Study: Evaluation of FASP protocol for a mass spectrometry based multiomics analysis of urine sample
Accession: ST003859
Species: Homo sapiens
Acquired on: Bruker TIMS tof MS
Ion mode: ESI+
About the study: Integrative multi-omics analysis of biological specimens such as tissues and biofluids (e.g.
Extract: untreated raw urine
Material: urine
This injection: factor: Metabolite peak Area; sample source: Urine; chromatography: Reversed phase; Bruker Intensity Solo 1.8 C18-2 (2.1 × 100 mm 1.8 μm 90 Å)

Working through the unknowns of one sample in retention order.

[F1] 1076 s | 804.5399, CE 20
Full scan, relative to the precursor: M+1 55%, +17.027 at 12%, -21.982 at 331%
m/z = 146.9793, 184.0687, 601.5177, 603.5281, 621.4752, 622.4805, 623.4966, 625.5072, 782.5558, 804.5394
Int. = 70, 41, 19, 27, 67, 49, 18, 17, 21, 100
ion = -, -, C39H69O4+, -, -, -, -, -, -, -
Result: Ion formula probably C46H79NO8P+. A better scan would help confirm this.

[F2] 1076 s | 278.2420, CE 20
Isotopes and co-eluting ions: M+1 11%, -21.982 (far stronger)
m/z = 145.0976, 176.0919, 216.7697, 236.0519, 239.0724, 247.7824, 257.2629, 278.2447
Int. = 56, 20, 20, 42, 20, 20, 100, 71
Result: Ion formula probably C16H33NNaO+. This ion alone may not settle the call. Much of the strong signal is not assigned to this ion.

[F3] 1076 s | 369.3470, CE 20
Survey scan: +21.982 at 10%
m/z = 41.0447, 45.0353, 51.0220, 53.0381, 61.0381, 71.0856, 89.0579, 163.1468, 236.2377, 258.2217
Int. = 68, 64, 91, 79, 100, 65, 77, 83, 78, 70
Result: Fragments with one fitting formula: 89.0579 C4H9O2+, 71.0856 C5H11+. Commonly read as 89.0579 (polyethylene glycol unit), though other structures fit. Candidate ion formulas, none certain: C22H45N2O2+ 0.24. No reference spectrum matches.

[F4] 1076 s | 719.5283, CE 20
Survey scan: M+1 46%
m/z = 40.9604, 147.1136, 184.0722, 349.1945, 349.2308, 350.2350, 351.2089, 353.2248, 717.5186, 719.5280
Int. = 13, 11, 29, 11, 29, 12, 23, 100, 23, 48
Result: Candidate ion formulas, none certain: C38H76N2O8P+ 0.11. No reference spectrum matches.

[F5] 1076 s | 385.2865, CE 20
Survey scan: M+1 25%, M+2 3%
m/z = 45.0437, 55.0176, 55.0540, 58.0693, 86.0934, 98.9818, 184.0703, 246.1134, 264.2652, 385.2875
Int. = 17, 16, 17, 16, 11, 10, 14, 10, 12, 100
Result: Fragments with one fitting formula: 55.0540 C4H7+, 55.0176 C3H3O+. No confident formula. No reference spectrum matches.

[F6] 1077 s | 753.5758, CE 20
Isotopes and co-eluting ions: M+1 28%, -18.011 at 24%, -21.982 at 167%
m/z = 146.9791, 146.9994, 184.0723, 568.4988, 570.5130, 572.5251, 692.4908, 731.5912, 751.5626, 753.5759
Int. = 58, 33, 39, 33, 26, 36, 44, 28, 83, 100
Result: Ion formula probably C41H83N2NaO6P+. This ion alone may not settle the call.

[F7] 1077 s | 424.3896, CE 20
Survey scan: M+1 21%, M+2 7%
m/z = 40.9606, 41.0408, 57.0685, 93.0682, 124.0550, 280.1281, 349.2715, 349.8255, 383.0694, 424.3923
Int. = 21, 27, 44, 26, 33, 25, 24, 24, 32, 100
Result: Fragments with one fitting formula: 57.0685 C4H9+. No confident formula. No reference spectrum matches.

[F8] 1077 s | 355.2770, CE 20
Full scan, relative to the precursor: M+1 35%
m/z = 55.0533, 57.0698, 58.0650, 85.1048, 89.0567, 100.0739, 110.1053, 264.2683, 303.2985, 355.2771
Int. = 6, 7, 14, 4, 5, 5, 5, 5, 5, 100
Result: Fragments with one fitting formula: 58.0650 C3H8N+, 57.0698 C4H9+, 55.0533 C4H7+. No confident formula. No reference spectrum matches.
